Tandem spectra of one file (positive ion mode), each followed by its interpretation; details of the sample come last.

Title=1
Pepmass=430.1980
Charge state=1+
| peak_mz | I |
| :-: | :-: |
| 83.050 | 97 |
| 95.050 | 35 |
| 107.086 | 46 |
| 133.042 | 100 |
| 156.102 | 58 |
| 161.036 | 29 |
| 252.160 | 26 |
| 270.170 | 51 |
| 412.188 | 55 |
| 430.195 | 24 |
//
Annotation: Precursor loses H2O to 412.188. Low-mass fragments fit 156.102 C8H14NO2+, 107.086 C8H11+, 95.050 C6H7O+, 83.050 C5H7O+. RT = 478 s

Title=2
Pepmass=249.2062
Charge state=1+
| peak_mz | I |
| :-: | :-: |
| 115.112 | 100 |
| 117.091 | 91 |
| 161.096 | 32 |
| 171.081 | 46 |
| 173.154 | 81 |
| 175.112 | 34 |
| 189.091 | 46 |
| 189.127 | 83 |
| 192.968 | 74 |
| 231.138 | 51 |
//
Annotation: Ion formula probably C13H29O4+. A better scan would help confirm this. RT = 484 s

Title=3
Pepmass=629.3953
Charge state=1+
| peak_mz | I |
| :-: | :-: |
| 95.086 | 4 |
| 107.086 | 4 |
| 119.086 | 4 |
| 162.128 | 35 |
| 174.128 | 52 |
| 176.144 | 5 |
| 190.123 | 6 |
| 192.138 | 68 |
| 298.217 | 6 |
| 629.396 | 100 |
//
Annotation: Low-mass fragments fit 174.128 C12H16N+, 162.128 C11H16N+, 119.086 C9H11+, 107.086 C8H11+, 95.086 C7H11+. Ranked ion formulas (unconfirmed): C39H53N2O5+ (score 0.43, explains 100%). RT = 488 s

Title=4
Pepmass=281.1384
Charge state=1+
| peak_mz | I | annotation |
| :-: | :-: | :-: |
| 99.045 | 76 | C5H7O2+ |
| 109.065 | 38 | C7H9O+ |
| 137.060 | 36 | C8H9O2+ |
| 151.076 | 58 | C9H11O2+ |
| 153.055 | 61 | C8H9O3+ |
| 189.091 | 23 | C12H13O2+ |
| 203.107 | 57 | C13H15O2+ |
| 231.102 | 100 | C14H15O3+ |
| 249.112 | 93 | C14H17O4+ |
| 267.123 | 50 | C14H19O5+ |
//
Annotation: C15H21O5+; most likely C15H20O5 as [M+H]+. No structure assigned. RT = 474 s

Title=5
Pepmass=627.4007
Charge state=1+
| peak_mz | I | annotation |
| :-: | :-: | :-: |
| 107.086 | 6 | C8H11+ |
| 136.112 | 20 | C9H14N+ |
| 162.128 | 11 | C11H16N+ |
| 198.149 | 7 | C11H20NO2+ |
| 256.170 | 13 | C17H22NO+ |
| 274.180 | 96 | C17H24NO2+ |
| 292.227 | 11 |  |
| 310.238 | 16 | C18H32NO3+ |
| 583.411 | 29 | C35H55N2O5+ |
| 627.402 | 100 | C36H55N2O7+ precursor |
//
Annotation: C36H55N2O7+; most likely C36H54N2O7 as [M+H]+. No structure assigned. RT = 469 s

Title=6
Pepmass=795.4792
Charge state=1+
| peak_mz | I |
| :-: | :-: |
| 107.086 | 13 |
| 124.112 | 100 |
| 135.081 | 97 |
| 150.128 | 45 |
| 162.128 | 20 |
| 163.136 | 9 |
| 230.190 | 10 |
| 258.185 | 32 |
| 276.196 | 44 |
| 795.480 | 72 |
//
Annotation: Low-mass fragments fit 162.128 C11H16N+, 150.128 C10H16N+, 135.081 C9H11O+, 124.112 C8H14N+, 107.086 C8H11+. RT = 475 s

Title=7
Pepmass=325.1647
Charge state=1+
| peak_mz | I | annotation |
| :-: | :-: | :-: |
| 83.050 | 17 | C5H7O+ |
| 97.065 | 19 | C6H9O+ |
| 137.060 | 24 | C8H9O2+ |
| 187.112 | 19 | C13H15O+ |
| 205.123 | 51 | C13H17O2+ |
| 215.107 | 25 | C14H15O2+ |
| 233.117 | 100 | C14H17O3+ |
| 265.143 | 83 | C15H21O4+ |
| 293.138 | 20 | C16H21O5+ |
| 325.165 | 48 | C17H25O6+ precursor |
//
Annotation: C17H25O6+; most likely C17H24O6 as [M+H]+. No structure assigned. RT = 480 s

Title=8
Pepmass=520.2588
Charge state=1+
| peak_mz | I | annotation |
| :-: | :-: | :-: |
| 105.011 | 17 | C4H6ClO+ |
| 110.097 | 7 | C7H12N+ |
| 124.076 | 10 | C7H10NO+ |
| 156.102 | 33 | C8H14NO2+ |
| 330.243 | 6 |  |
| 366.219 | 10 |  |
| 384.230 | 23 | C21H35ClNO3+ |
| 470.223 | 15 | C25H38Cl2NO3+ |
| 488.234 | 100 | C25H40Cl2NO4+ |
| 520.260 | 62 | C26H44Cl2NO5+ precursor |
//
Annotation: Ion formula probably C26H44Cl2NO5+. RT = 484 s

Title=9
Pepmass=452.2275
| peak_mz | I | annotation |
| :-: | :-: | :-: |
| 93.070 | 24 | C7H9+ |
| 119.086 | 26 | C9H11+ |
| 339.159 | 26 | C21H23O4+ |
| 357.170 | 32 | C21H25O5+ |
| 385.162 | 32 |  |
| 389.196 | 23 | C22H29O6+ |
| 403.175 | 43 |  |
| 417.186 | 45 |  |
| 420.149 | 100 |  |
| 435.201 | 47 | C23H31O8+ |
//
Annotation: C23H34NO8+; most likely C23H30O8 as [M+NH4]+. No structure assigned. RT = 488 s

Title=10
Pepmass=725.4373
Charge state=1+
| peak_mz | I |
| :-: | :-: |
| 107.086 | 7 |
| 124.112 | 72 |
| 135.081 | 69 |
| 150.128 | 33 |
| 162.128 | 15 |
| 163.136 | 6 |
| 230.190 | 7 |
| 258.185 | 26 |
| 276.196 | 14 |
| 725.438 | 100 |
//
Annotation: Ranked ion formulas (unconfirmed): C41H61N2O9+ (score 0.56, explains 97%). Top candidate: [M+H]+ of C41H60N2O9. Assuming C41H61N2O9+: assigned ions: 276.196 C17H26NO2+, 258.185 C17H24NO+, 230.190 C16H24N+, 162.128 C11H16N+, 150.128 C10H16N+, 135.081 C9H11O+, 124.112 C8H14N+, 107.086 C8H11+. RT = 490 s

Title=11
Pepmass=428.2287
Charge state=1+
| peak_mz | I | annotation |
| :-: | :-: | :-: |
| 301.144 | 50 | C18H21O4+ |
| 315.159 | 59 | C19H23O4+ |
| 319.155 | 56 | C18H23O5+ |
| 333.170 | 73 | C19H25O5+ |
| 343.154 | 38 | C20H23O5+ |
| 361.165 | 73 | C20H25O6+ |
| 375.179 | 40 |  |
| 379.178 | 100 |  |
| 393.193 | 88 | C21H29O7+ |
| 411.210 | 39 |  |
//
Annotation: Composition C21H34NO8+; not identified further. A better scan would help confirm this. RT = 466 s

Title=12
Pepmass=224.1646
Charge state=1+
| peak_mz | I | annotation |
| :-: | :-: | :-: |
| 150.091 | 3 | C9H12NO+ |
| 152.107 | 4 | C9H14NO+ |
| 163.099 | 3 |  |
| 164.107 | 21 | C10H14NO+ |
| 178.122 | 4 |  |
| 206.154 | 64 | C13H20NO+ |
| 224.165 | 100 | C13H22NO2+ precursor |
//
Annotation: C13H22NO2+; most likely C13H21NO2 as [M+H]+. No structure assigned. RT = 483 s

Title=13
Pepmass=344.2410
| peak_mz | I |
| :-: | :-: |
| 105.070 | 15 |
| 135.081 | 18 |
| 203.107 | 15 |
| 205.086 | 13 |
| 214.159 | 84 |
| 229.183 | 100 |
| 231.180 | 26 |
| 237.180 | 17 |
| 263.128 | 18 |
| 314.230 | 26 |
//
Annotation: Low-mass fragments fit 135.081 C9H11O+, 105.070 C8H9+. Ranked ion formulas (unconfirmed): C22H34NS+ (score 0.13, explains 46%). RT = 462 s

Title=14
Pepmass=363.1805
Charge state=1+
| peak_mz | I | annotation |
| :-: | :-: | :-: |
| 83.050 | 37 | C5H7O+ |
| 143.070 | 46 | C7H11O3+ |
| 161.096 | 40 | C11H13O+ |
| 203.107 | 37 | C13H15O2+ |
| 285.149 | 55 | C18H21O3+ |
| 303.159 | 43 |  |
| 344.241 | 79 |  |
| 344.742 | 100 |  |
| 345.170 | 50 | C20H25O5+ |
| 363.180 | 97 | C20H27O6+ precursor |
//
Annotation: C20H27O6+; most likely C20H26O6 as [M+H]+. No structure assigned. RT = 471 s

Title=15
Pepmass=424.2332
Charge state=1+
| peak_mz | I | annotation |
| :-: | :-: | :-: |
| 311.164 | 49 | C20H23O3+ |
| 329.175 | 60 | C20H25O4+ |
| 347.184 | 42 |  |
| 357.170 | 59 | C21H25O5+ |
| 371.185 | 52 | C22H27O5+ |
| 375.142 | 46 |  |
| 375.181 | 82 | C21H27O6+ |
| 389.199 | 100 |  |
| 407.159 | 68 |  |
| 407.216 | 69 |  |
//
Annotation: C22H34NO7+; most likely C22H30O7 as [M+NH4]+. No structure assigned. RT = 486 s

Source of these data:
Source given for the study: environmental samples
Instrument: Q Exactive
Study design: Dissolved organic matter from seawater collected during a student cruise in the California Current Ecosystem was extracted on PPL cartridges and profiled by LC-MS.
Material: seawater dissolved organic matter
Extract: solid-phase extraction, PPL cartridge
Setting: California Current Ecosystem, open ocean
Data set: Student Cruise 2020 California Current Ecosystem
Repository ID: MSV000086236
